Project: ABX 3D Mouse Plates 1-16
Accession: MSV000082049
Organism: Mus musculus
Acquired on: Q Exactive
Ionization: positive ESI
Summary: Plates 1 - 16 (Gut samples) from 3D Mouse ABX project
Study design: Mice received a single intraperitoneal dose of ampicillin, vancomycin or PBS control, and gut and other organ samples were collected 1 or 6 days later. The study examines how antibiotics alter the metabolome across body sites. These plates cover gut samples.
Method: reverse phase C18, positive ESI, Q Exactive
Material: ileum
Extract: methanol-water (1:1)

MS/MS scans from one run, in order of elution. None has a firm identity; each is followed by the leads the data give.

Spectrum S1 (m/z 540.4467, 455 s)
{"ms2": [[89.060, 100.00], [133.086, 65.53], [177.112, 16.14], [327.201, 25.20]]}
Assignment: Tentatively CCCCCCCCCCCCCCOCCOCCOCCOCCOCCOCCOCCO or a related isomer (C28H58O8, [M+NH4]+). Class: Organooxygen compounds.
Peak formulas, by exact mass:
327.201 = C14H31O8+
Structure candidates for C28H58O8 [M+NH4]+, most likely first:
CCCCCCCCCCCCCCOCCOCCOCCOCCOCCOCCOCCO: 61%
other: 39%

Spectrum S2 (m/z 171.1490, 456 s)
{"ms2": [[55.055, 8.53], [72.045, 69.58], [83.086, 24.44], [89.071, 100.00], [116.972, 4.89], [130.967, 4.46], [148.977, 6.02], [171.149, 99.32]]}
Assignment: Likely formula C9H18N2O ([M+H]+, ion C9H19N2O+).
Peak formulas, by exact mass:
55.055 = C4H7+
72.045 = C3H6NO+ loss of C6H13N
83.086 = C6H11+ loss of C3H8N2O
89.071 = C3H9N2O+ loss of C6H10
171.149 = precursor
Structure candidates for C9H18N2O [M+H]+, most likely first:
3-Cyclohexyl-1,1-dimethylurea, CN(C)C(=O)NC1CCCCC1: 28%
other: 72%

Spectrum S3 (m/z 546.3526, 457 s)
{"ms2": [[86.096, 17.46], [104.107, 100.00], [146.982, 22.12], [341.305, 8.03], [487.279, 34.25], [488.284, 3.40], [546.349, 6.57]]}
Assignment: Likely formula C26H54NO7P ([M+Na]+, ion C26H54NNaO7P+). Class: Glycerophospholipids.
Peak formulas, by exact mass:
86.096 = C5H12N+
104.107 = C5H14NO+
146.982 = C2H5NaO4P+
341.305 = C21H41O3+
487.279 = C23H45NaO7P+ loss of C3H9N
546.349 = precursor

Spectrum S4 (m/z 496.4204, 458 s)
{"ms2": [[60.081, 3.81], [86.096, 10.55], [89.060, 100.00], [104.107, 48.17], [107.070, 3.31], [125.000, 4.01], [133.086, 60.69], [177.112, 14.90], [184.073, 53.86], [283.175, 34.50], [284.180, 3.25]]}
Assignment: By mass alone: 133.086 C6H13O3+, 104.107 C5H14NO+, 89.060 C4H9O2+, 86.096 C5H12N+.

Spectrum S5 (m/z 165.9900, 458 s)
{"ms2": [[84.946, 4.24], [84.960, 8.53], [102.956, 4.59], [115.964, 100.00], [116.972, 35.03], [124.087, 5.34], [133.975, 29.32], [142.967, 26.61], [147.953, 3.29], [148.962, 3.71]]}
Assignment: Reads as inorganic or metal-containing ion.

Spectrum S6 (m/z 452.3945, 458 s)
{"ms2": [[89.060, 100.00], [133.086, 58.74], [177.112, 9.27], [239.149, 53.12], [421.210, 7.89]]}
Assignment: Likely CCCCCCCCCCCCCCOCCOCCOCCOCCOCCO or a close isomer (C24H50O6, [M+NH4]+). Class: Organooxygen compounds.
Peak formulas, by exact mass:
239.149 = C10H23O6+
Structure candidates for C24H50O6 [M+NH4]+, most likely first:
CCCCCCCCCCCCCCOCCOCCOCCOCCOCCO: 74%
other: 26%

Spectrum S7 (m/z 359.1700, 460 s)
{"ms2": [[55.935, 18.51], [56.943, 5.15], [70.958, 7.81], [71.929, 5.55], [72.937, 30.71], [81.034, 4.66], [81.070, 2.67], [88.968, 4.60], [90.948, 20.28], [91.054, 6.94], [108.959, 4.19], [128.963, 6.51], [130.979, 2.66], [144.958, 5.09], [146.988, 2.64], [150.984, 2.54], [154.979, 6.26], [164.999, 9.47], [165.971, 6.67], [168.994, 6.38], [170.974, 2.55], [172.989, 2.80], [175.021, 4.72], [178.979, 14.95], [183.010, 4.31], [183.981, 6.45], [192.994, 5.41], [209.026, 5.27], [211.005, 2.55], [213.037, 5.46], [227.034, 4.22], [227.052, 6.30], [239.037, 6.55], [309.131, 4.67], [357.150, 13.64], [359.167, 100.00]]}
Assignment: Probably not a sample metabolite as such: iron adduct ion, FeC17H35O2S+.

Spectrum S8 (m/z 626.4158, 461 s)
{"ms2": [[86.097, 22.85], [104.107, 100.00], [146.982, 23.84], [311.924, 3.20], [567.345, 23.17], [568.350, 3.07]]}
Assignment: Ion formula probably C32H62NNaO7P+. Class: Glycerophospholipids.
Peak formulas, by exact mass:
86.097 = C5H12N+
104.107 = C5H14NO+
146.982 = C2H5NaO4P+

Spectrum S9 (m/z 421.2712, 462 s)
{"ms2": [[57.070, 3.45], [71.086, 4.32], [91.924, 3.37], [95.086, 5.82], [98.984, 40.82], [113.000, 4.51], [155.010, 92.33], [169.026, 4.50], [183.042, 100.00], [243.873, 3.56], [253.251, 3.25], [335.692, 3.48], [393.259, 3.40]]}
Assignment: Ion formula probably C21H42O6P+.
Peak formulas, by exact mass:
71.086 = C5H11+
95.086 = C7H11+
98.984 = H4O4P+
113.000 = CH6O4P+
155.010 = C3H8O5P+
169.026 = C4H10O5P+
183.042 = C5H12O5P+

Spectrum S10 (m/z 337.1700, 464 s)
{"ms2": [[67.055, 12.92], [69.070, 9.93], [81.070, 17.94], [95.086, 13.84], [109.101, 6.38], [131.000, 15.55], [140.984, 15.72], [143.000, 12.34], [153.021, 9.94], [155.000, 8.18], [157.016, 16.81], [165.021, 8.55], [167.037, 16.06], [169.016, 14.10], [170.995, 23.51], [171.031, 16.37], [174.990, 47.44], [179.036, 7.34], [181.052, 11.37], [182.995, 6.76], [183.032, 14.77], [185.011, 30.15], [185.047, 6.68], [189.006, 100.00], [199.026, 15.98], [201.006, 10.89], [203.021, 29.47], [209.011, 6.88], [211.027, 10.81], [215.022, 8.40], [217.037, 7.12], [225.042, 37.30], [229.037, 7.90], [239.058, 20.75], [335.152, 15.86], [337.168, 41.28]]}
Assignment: Probably not a sample metabolite as such: nickel adduct ion, NiC15H35O2S+.

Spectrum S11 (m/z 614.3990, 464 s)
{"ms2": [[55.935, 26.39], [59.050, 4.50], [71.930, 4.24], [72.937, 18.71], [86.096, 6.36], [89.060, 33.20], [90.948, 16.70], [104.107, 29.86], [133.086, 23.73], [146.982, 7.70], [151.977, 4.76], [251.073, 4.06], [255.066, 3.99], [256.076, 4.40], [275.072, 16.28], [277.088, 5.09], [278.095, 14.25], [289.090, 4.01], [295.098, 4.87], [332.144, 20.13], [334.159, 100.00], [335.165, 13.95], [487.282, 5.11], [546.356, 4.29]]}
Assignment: By mass alone: 133.086 C6H13O3+, 104.107 C5H14NO+, 89.060 C4H9O2+, 86.096 C5H12N+.

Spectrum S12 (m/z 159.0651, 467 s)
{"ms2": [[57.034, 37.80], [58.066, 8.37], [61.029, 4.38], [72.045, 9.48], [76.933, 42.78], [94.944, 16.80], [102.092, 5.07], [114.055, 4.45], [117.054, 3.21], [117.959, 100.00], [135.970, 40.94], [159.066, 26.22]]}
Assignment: Ion formula probably C7H11O4+. A better scan would help confirm this.

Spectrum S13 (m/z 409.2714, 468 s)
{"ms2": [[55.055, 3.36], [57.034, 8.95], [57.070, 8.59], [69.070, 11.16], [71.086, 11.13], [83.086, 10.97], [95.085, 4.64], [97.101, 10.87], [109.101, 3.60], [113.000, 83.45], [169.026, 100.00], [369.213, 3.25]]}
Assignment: Likely formula C20H41O6P ([M+H]+, ion C20H42O6P+).
Peak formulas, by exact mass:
57.034 = C3H5O+
57.070 = C4H9+
69.070 = C5H9+
71.086 = C5H11+
83.086 = C6H11+
95.085 = C7H11+
97.101 = C7H13+
113.000 = CH6O4P+
169.026 = C4H10O5P+
Structure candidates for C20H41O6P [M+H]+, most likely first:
CCCCCCCCCCCCCCCC1OCC(COP(=O)(O)OC)O1 (in silico): 19%
other: 81%

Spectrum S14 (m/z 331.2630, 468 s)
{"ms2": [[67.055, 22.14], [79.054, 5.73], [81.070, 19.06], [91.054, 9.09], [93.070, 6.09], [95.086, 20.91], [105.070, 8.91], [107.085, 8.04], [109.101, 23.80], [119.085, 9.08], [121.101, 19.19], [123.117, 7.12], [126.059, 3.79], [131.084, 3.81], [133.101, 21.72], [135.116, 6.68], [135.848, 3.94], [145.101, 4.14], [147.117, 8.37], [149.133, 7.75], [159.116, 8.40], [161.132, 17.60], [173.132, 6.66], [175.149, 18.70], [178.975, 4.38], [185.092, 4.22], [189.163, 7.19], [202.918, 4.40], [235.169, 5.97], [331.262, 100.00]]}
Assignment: A weak lead: FA 22:4;O, C22H36O3, [M+H-H2O]+.
Peak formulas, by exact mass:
67.055 = C5H7+
79.054 = C6H7+
81.070 = C6H9+
91.054 = C7H7+
93.070 = C7H9+
95.086 = C7H11+
105.070 = C8H9+
107.085 = C8H11+
109.101 = C8H13+
119.085 = C9H11+
121.101 = C9H13+
123.117 = C9H15+
133.101 = C10H13+
135.116 = C10H15+
145.101 = C11H13+
147.117 = C11H15+
149.133 = C11H17+
159.116 = C12H15+
161.132 = C12H17+
173.132 = C13H17+
175.149 = C13H19+
189.163 = C14H21+
235.169 = C15H23O2+ loss of C7H12
331.262 = precursor

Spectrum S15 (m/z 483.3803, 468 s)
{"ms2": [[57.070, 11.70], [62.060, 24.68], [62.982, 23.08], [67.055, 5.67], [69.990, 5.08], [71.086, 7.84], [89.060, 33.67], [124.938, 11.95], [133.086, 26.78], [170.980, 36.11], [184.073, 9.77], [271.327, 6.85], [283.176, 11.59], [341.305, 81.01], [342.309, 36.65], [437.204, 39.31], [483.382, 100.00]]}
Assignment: Ion formula probably C30H52NaO3+. A better scan would help confirm this.

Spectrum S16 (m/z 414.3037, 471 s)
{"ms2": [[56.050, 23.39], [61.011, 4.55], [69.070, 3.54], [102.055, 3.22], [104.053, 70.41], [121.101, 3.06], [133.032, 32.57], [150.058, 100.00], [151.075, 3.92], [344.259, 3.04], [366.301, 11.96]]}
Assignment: Likely the lipid FA 18:1 amide of methionine (C23H43NO3S, [M+H]+).
Peak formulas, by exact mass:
56.050 = C3H6N+
61.011 = C2H5S+
104.053 = C4H10NS+
133.032 = C5H9O2S+
150.058 = C5H12NO2S+
366.301 = C22H40NO3+ loss of CH4S
